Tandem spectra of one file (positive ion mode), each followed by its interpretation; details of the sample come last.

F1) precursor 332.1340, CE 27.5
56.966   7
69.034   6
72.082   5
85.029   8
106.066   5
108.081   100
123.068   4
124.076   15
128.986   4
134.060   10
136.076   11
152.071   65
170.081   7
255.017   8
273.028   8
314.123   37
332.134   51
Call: [M+H]+ of C14H21NO8; a weak lead is Pyridoxine + O-Hex, Cc1ncc(COC2OC(CO)C(O)C(O)C2O)c(CO)c1O or something close to it. Likely class: Pyridines and derivatives. Confidence 0.67.
Peak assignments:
- 332.134: C14H22NO8+ (precursor)
- 314.123: C14H20NO7+
- 170.081: C8H12NO3+
- 152.071: C8H10NO2+
- 136.076: C8H10NO+
- 134.060: C8H8NO+
- 124.076: C7H10NO+
- 108.081: C7H10N+
- 106.066: C7H8N+
- 85.029: C4H5O2+
- 72.082: C4H10N+
- 69.034: C4H5O+
Candidates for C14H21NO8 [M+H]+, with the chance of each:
- Pyridoxine + O-Hex, Cc1ncc(COC2OC(CO)C(O)C(O)C2O)c(CO)c1O: 24%
- Cc1ncc(COCC2OC(O)C(O)C(O)C2O)c(CO)c1O: 6%
- Cc1ncc(COC2(CO)OC(CO)C(O)C2O)c(CO)c1O: 4%
- none of these: 66%

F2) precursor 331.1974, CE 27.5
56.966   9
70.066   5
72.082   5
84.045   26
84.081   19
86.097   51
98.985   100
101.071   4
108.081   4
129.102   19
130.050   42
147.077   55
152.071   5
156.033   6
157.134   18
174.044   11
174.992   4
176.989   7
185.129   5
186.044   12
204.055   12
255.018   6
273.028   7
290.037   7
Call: Tentative composition C14H27N4O5+. The call may need more than this one scan. Confidence 0.74.
Peak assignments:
- 185.129: C9H17N2O2+
- 157.134: C8H17N2O+
- 152.071: C8H10NO2+
- 147.077: C5H11N2O3+
- 130.050: C5H8NO3+
- 129.102: C6H13N2O+
- 108.081: C7H10N+
- 101.071: C4H9N2O+
- 86.097: C5H12N+
- 84.081: C5H10N+
- 84.045: C4H6NO+
- 72.082: C4H10N+
- 70.066: C4H8N+

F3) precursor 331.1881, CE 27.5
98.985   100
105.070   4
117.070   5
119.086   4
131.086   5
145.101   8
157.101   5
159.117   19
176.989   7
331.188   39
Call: Tentative composition C18H28NaO4+. Confidence 0.78.
Peak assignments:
- 331.188: C18H28NaO4+ (precursor)
- 159.117: C12H15+
- 157.101: C12H13+
- 145.101: C11H13+
- 131.086: C10H11+
- 119.086: C9H11+
- 117.070: C9H9+
- 105.070: C8H9+

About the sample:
Study organism: Raphanus sativus
Mass spectrometer: Q Exactive
Title: Reference metabolome of Raphanus sativus, several tissues, redundant spectra removed
